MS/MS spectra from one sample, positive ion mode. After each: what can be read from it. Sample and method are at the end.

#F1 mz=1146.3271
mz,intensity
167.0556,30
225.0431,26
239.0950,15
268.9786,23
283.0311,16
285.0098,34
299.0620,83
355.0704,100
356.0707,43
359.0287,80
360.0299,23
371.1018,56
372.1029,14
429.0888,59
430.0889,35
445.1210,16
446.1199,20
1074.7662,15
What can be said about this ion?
Reads as siloxane background ion. RT 17.6 min.

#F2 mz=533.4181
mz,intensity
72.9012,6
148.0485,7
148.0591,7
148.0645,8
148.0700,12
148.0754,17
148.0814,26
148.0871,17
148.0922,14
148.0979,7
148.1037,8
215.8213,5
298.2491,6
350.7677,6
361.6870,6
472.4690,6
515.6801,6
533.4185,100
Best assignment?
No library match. No confident formula. RT 17.0 min.

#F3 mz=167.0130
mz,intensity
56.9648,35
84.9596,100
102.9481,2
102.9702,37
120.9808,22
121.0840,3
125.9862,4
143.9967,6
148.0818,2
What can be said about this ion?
Likely calcium adduct ion: CaC5H7N2O2+. RT 19.5 min.

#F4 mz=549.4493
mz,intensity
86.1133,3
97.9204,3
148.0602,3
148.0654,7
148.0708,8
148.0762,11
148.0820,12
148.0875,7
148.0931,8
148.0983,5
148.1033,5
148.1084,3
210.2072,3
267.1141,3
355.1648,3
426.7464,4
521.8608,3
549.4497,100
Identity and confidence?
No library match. No confident formula. By mass alone: 148.1084 C5H14N3O2+. RT 17.3 min.

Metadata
Organism or sample type: Escherichia coli
Instrument: Orbitrap Fusion Lumos
Preparation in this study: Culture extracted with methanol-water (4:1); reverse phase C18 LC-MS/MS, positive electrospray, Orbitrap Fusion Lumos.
Treatment: untreated
Genotype: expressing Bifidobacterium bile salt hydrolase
Strain: BL21(DE3)
Extract: methanol-water (4:1)
Bile acid set: conjugated (TG)
Method: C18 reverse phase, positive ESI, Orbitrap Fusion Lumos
Material: bacterial culture
Data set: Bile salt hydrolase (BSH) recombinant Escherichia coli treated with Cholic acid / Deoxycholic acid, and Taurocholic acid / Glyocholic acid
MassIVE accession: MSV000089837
